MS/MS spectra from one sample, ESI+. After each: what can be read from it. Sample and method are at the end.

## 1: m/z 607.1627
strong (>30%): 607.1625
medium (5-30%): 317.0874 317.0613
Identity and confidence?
C26H32NaO15+; most likely C26H32O15 as [M+Na]+. No structure assigned. Likely class: Flavonoids. This ion alone may not settle the call. (p = 0.92). Observed at 172 s.
Assigned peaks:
317.0874 = C13H17O9+
607.1625 = C26H32NaO15+ (precursor)

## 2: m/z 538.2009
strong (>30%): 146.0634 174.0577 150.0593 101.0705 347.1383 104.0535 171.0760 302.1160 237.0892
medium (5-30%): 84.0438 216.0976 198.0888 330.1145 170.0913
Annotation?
By mass alone: 171.0760 C7H11N2O3+, 101.0705 C4H9N2O+, 84.0438 C4H6NO+. Formula: undetermined. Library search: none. Observed at 207 s.

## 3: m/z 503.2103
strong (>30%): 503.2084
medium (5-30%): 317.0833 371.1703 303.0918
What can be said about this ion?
Tentative composition C21H36NaO12+. (p = 0.52). Observed at 219 s.
Assigned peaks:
303.0918 = C9H19O11+
317.0833 = C11H18NaO9+
371.1703 = C18H27O8+
503.2084 = C21H36NaO12+ (precursor)

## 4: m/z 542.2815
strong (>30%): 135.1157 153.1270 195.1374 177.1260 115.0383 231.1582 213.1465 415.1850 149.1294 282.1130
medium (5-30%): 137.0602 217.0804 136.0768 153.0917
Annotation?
By mass alone: 137.0602 C8H9O2+, 115.0383 C5H7O3+. Formula: undetermined. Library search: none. Observed at 231 s.

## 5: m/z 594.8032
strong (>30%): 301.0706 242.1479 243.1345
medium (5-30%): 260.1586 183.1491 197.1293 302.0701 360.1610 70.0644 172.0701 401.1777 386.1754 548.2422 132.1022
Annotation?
By mass alone: 132.1022 C6H14NO2+, 70.0644 C4H8N+. Formula: undetermined. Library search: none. Observed at 244 s.

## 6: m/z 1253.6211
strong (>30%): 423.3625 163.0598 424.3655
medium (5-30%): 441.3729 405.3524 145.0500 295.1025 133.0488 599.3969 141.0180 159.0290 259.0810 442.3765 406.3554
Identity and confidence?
[M+H]+ of C59H96O28; a weak lead is CC1(C)CC(OC2OCC(O)C(O)C2OC2OC(CO)C(O)C(O)C2O)C2(C)CCC3(C)C(=CCC4C5(C)CCC(OC6OC(C(=O)O)C(O)C(O)C6OC6OC(CO)C(O)C(O)C6OC6OC(CO)C(O)C(O)C6O)C(C)(CO)C5CCC43C)C2C1 or something close to it. (p = 0.51). Observed at 271 s.
Assigned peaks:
133.0488 = C5H9O4+
141.0180 = C6H5O4+
145.0500 = C6H9O4+
159.0290 = C6H7O5+
163.0598 = C6H11O5+
259.0810 = C11H15O7+
295.1025 = C11H19O9+
405.3524 = C30H45+
423.3625 = C30H47O+
441.3729 = C30H49O2+

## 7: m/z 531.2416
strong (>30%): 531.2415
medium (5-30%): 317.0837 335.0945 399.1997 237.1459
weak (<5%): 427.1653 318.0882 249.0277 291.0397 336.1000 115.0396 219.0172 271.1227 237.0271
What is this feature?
Losses from the precursor: C5H8O4 to 399.1997. By mass alone: 115.0396 C5H7O3+. Formula: undetermined. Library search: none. Observed at 274 s.

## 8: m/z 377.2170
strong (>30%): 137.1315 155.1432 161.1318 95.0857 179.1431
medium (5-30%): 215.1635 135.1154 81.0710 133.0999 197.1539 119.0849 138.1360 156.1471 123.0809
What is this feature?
C18H33O8+; most likely C18H32O8 as [M+H]+. No structure assigned. (p = 0.88). Observed at 300 s.
Assigned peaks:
95.0857 = C7H11+
119.0849 = C9H11+
123.0809 = C8H11O+
137.1315 = C10H17+
155.1432 = C10H19O+
161.1318 = C12H17+
179.1431 = C12H19O+
197.1539 = C12H21O2+
215.1635 = C12H23O3+

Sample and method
Source given for the study: food metagenome
Mass spectrometer: maXis
This injection: setting: solid material, frozen; material: Cashew_nuts_NFS; food category: food_source_plant; extract: ethanol-water (19:1); method: C18 reverse phase UHPLC, ESI positive, Bruker maXis impact HD
Data set: GFOP - Food - Beverage - Data set 1
